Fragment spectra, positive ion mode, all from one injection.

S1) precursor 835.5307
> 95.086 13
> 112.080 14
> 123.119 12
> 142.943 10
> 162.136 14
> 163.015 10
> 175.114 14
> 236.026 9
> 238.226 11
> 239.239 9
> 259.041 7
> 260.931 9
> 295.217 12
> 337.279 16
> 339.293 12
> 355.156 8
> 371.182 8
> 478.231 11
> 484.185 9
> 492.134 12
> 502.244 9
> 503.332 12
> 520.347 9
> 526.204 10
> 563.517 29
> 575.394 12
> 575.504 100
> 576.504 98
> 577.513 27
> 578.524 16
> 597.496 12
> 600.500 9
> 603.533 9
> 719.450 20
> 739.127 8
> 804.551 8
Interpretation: Likely the lipid PI 34:2 (C43H79O13P, [M+H]+). RT 481 s.
Assigned peaks: 95.086 C7H11+; 163.015 C5H8O4P+; 355.156 C21H23O5+; 503.332 C23H52O9P+; 575.394 C27H60O10P+; 575.504 C37H67O4+; 597.496 C36H70O4P+; 603.533 C39H71O4+; 719.450 C37H68O11P+

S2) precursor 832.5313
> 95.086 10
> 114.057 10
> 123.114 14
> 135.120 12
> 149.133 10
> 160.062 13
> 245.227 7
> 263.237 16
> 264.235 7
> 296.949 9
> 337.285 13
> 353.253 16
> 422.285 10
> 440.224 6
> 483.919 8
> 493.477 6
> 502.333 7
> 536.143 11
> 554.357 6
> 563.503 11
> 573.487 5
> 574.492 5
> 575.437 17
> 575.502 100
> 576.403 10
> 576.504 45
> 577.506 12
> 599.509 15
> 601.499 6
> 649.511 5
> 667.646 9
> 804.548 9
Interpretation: By mass alone: 149.133 C11H17+, 95.086 C7H11+. Formula: undetermined. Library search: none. RT 485 s.

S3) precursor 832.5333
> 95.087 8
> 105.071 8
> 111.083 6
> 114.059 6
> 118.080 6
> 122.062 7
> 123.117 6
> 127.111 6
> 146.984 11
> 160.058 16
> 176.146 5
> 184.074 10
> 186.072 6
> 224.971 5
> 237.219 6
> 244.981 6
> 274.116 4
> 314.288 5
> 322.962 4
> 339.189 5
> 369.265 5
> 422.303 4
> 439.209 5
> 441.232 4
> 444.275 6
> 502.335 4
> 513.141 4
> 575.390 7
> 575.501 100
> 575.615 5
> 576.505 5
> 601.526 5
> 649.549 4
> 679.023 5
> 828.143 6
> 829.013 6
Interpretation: By mass alone: 123.117 C9H15+, 105.071 C8H9+, 95.087 C7H11+. Formula: undetermined. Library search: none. RT 489 s.

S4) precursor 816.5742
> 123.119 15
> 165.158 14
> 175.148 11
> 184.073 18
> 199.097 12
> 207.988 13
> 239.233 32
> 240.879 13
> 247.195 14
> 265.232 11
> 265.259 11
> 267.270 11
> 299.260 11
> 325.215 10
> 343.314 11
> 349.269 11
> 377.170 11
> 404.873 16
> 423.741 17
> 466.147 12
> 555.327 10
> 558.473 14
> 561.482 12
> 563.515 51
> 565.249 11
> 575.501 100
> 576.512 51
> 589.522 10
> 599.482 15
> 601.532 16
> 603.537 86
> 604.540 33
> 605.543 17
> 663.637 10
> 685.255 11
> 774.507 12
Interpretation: Tentatively the lipid PS 38:2 (C44H82NO10P, [M+H]+). RT 493 s.
Assigned peaks: 175.148 C13H19+; 184.073 C5H15NO4P+; 199.097 C10H15O4+; 267.270 C18H35O+; 377.170 C17H30O7P+; 555.327 C26H52O10P+; 558.473 C32H64NO6+; 563.515 C33H72O4P+; 575.501 C37H67O4+; 576.512 C33H71NO4P+; 599.482 C35H68O5P+; 603.537 C39H71O4+

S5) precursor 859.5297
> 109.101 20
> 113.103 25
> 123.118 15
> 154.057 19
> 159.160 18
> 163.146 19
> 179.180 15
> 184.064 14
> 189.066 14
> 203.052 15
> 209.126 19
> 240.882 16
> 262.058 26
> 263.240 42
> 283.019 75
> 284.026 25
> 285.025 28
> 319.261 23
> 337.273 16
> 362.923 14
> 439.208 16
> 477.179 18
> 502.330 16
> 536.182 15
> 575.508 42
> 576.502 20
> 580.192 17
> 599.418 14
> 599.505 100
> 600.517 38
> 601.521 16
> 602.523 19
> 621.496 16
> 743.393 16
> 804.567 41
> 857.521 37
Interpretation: By mass alone: 159.160 C7H19N4+, 123.118 C9H15+. Formula: undetermined. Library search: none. RT 493 s.

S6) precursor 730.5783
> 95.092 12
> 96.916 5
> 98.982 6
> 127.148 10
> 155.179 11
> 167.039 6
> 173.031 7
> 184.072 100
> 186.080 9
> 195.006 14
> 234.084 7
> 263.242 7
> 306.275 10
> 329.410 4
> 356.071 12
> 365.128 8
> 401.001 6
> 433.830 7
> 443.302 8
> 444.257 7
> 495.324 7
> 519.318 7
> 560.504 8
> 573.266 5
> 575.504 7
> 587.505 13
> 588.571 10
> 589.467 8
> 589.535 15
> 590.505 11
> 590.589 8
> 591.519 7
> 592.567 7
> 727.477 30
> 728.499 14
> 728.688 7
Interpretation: Ion formula probably C41H81NO7P+. RT 493 s.
Assigned peaks: 127.148 C9H19+; 155.179 C11H23+; 184.072 C5H15NO4P+; 195.006 C5H8O6P+; 560.504 C36H66NO3+; 575.504 C37H67O4+; 587.505 C38H67O4+; 588.571 C39H74NO2+; 590.589 C39H76NO2+; 592.567 C38H74NO3+

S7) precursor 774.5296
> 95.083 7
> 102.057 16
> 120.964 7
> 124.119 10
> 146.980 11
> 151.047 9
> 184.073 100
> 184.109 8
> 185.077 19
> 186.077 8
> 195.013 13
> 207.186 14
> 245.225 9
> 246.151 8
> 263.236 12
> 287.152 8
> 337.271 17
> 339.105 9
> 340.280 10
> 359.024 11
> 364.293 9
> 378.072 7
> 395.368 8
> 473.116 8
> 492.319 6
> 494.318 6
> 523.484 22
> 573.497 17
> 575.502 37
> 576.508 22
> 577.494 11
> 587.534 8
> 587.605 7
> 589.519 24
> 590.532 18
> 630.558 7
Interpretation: Likely the lipid PS 35:2 (C41H76NO10P, [M+H]+). RT 494 s.
Assigned peaks: 184.073 C5H15NO4P+; 184.109 C6H19NO3P+; 245.225 C18H29+; 263.236 C18H31O+; 337.271 C21H37O3+; 395.368 C29H47+; 523.484 C37H63O+; 575.502 C37H67O4+; 576.508 C33H71NO4P+; 589.519 C38H69O4+

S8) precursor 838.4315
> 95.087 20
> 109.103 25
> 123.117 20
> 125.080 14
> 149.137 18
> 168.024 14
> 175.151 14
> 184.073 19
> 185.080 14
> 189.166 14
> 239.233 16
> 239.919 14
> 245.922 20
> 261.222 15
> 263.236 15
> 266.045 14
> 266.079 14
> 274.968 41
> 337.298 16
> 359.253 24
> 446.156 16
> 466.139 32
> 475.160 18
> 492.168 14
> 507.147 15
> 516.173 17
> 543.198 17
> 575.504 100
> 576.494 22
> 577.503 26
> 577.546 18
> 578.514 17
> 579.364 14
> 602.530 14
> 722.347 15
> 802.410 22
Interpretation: Precursor loses 2 H2O to 802.410. By mass alone: 123.117 C9H15+, 95.087 C7H11+. Formula: undetermined. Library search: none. RT 494 s.

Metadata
Acquired on: maXis
Study design: Fungus garden extracts from Trachymyrmex septentrionalis ant colonies were profiled by LC-MS/MS to test an ion identity networking workflow. The design is observational across colonies, with methanol blanks and a standard mix.
Sample metadata: method: reverse phase C18, ESI positive, maXis Q-TOF; run type: blank
Data set: IIN - Fungus-growing T. septentrionalis Gardens Extracts LC-MS/MS
MassIVE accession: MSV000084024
